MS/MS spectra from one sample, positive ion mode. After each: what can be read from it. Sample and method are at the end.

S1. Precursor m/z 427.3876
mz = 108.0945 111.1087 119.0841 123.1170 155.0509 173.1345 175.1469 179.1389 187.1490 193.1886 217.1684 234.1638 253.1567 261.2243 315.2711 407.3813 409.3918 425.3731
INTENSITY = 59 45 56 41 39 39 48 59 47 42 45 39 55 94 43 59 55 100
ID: Best ion formula, uncertain: C30H51O+. This scan alone may not settle the call. Much of the strong signal is not assigned to this ion. Retention time: 9.3 min.

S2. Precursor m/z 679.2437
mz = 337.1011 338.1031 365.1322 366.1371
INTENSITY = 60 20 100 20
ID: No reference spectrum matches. Formula: undetermined. Retention time: 9.9 min.

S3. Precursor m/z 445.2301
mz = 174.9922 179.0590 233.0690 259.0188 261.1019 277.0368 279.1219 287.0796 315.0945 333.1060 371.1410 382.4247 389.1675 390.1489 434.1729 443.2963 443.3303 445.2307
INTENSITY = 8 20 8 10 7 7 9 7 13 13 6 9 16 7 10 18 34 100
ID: Best ion formula, uncertain: C20H39NaO7P+. This scan alone may not settle the call. Retention time: 9.9 min.

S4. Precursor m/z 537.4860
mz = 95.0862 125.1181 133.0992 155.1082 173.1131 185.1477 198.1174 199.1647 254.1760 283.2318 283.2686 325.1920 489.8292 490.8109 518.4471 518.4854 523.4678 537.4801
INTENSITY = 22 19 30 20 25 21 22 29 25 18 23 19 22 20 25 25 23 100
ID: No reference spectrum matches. Formula: undetermined. Low-mass fragments fit 155.1082 C9H15O2+, 95.0862 C7H11+. Retention time: 9.5 min.

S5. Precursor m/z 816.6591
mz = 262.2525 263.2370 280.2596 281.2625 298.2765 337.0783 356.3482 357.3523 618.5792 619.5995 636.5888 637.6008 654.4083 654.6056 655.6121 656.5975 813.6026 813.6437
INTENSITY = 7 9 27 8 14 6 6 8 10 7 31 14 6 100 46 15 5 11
ann = [C18H32N+] [C18H31O+] - - [C18H36NO2+] - - [C26H45+] [C40H76NO3+] [C41H79O3+] [C40H78NO4+] - - [C40H80NO5+] - [C43H78NO3+] - -
ID: A weak lead: HexCer 40:1;O4, C46H89NO10, [M+H]+. (p = 0.51). Retention time: 9.7 min.

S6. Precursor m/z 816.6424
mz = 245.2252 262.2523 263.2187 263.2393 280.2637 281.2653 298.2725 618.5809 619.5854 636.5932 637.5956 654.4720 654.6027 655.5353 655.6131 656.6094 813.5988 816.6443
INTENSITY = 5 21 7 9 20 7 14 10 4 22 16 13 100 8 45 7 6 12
ann = [C18H29+] [C18H32N+] - [C18H31O+] [C18H34NO+] - [C18H36NO2+] [C40H76NO3+] - [C40H78NO4+] [C44H77O2+] - [C40H80NO5+] - - - - -
ID: A weak lead: HexCer 40:1;O4, C46H89NO10, [M+H]+. (p = 0.63). Retention time: 9.7 min.

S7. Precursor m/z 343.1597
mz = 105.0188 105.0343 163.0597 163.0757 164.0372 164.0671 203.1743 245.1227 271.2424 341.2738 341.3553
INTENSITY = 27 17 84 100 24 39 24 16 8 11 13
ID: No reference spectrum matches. Ranked ion formulas (unconfirmed): C14H23N4O6+ 0.09. Retention time: 9.7 min.

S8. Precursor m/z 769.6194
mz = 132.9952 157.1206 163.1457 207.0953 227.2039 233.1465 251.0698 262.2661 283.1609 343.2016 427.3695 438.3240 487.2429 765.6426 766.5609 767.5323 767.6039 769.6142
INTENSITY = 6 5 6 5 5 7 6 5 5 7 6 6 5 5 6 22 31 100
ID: Best ion formula, uncertain: C43H86NaO9+. This ion alone may not settle the call. Retention time: 9.4 min.

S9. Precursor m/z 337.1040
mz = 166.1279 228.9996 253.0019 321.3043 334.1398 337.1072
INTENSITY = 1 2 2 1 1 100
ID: Best ion formula, uncertain: C18H18NaO5+. This ion alone may not settle the call. Retention time: 9.7 min.

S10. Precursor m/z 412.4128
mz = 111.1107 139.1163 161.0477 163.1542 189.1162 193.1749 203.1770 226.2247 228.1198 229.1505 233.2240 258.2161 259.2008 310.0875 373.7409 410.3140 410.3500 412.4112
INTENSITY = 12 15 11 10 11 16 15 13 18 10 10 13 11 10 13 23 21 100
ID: Best ion formula, uncertain: C26H54NO2+. This scan alone may not settle the call. Much of the strong signal is not assigned to this ion. Retention time: 9.5 min.

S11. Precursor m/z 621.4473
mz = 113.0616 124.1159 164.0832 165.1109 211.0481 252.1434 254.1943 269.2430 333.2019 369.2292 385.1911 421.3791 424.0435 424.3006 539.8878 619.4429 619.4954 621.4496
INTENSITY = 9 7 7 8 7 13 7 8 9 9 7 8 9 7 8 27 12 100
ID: Best ion formula, uncertain: C38H62NaO5+. This ion alone may not settle the call. Retention time: 9.2 min.

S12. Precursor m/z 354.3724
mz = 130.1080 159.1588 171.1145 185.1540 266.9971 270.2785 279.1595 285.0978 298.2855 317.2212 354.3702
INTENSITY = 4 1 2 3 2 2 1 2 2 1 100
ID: Best ion formula, uncertain: C23H48NO+. This scan alone may not settle the call. Retention time: 9.2 min.

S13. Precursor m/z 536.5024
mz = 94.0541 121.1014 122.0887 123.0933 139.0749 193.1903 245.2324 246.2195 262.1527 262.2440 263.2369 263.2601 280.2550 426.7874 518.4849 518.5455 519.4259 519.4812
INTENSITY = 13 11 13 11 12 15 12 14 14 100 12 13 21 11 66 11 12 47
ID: Best ion formula, uncertain: C34H66NO3+. This scan alone may not settle the call. Much of the strong signal is not assigned to this ion. Retention time: 9.5 min.

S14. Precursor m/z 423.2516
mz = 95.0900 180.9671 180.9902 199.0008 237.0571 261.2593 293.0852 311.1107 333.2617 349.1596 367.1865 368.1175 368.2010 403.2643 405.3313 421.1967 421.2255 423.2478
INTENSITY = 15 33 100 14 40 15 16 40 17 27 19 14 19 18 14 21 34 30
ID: Best ion formula, uncertain: C20H40O7P+. This scan alone may not settle the call. Retention time: 9.2 min.

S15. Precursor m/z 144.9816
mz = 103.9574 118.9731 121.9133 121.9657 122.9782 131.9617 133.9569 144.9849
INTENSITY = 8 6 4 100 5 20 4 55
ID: Best ion formula, uncertain: C5H2N2NaS+. This scan alone may not settle the call. Much of the strong signal is not assigned to this ion. Retention time: 9.9 min.

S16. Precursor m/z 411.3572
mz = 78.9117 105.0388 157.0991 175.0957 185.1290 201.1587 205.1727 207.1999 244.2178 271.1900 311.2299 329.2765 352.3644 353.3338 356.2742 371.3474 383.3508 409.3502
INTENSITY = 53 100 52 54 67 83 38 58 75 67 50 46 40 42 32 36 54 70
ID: Best ion formula, uncertain: C29H47O+. This scan alone may not settle the call. Retention time: 9.1 min.

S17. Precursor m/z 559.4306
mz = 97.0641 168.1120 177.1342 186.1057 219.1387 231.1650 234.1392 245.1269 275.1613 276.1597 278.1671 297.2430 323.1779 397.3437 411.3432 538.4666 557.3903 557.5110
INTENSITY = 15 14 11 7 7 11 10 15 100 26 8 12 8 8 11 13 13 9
ann = [C6H9O+] - - - [C14H19O2+] - - - [C17H23O3+] - - [C18H33O3+] - [C28H45O+] [C25H47O4+] - - -
ID: Best ion formula, uncertain: C35H59O5+. This scan alone may not settle the call. (p = 0.78). Retention time: 9.2 min.

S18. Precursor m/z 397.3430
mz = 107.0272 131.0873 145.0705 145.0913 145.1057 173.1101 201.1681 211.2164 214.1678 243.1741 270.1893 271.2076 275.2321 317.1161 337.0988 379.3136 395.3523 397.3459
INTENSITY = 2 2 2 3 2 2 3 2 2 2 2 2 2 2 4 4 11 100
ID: Best ion formula, uncertain: C28H45O+. This scan alone may not settle the call. Retention time: 9.5 min.

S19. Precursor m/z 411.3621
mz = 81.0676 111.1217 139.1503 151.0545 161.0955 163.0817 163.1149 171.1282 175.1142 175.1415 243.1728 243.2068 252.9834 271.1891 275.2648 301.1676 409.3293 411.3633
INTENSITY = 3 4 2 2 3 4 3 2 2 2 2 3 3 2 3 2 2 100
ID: Best ion formula, uncertain: C29H47O+. This scan alone may not settle the call. Retention time: 9.7 min.

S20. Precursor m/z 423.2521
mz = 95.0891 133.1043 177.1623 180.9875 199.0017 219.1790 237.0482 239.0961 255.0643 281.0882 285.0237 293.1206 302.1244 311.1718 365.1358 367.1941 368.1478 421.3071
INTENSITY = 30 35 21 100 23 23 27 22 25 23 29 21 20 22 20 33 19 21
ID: Best ion formula, uncertain: C20H40O7P+. This scan alone may not settle the call. Much of the strong signal is not assigned to this ion. Retention time: 9.8 min.

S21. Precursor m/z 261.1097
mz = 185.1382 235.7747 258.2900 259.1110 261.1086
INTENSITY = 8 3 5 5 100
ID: The ion is C13H18NaO4+. This ion alone may not settle the call. Retention time: 9.8 min.

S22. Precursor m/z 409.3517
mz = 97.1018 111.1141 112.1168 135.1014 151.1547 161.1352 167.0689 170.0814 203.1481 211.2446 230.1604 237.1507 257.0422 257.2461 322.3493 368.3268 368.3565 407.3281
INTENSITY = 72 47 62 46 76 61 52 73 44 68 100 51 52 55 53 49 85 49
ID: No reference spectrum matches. Formula: undetermined. Low-mass fragments fit 135.1014 C6H15O3+, 97.1018 C7H13+. Retention time: 9.5 min.

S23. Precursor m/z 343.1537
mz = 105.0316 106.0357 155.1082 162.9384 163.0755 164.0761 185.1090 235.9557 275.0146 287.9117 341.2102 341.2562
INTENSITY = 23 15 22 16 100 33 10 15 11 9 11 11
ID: The ion is C20H23O5+. This scan alone may not settle the call. Much of the strong signal is not assigned to this ion. Retention time: 9.8 min.

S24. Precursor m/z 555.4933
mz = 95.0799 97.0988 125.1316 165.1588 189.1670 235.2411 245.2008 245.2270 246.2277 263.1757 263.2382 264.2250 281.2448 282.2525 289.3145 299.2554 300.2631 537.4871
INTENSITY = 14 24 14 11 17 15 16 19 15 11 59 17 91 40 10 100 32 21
ann = - - [C9H17+] - - [C17H31+] - [C18H29+] - - [C18H31O+] - [C18H33O2+] - - [C18H35O3+] - [C34H65O4+ (H2O lost)]
ID: Best ion formula, uncertain: C34H67O5+. This scan alone may not settle the call. (p = 0.79). Retention time: 9.5 min.

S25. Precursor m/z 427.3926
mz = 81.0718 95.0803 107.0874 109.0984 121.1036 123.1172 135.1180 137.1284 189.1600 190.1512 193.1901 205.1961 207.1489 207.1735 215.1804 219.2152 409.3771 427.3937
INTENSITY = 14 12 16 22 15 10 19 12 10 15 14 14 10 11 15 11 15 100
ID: Best ion formula, uncertain: C30H51O+. Retention time: 9.2 min.

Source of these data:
Species: Homo sapiens
Acquired on: maXis
Material: skin swab
Extract: 80% methanol
Clinical group: deceased
Treatment: decomposition of donor body outdoors
Method: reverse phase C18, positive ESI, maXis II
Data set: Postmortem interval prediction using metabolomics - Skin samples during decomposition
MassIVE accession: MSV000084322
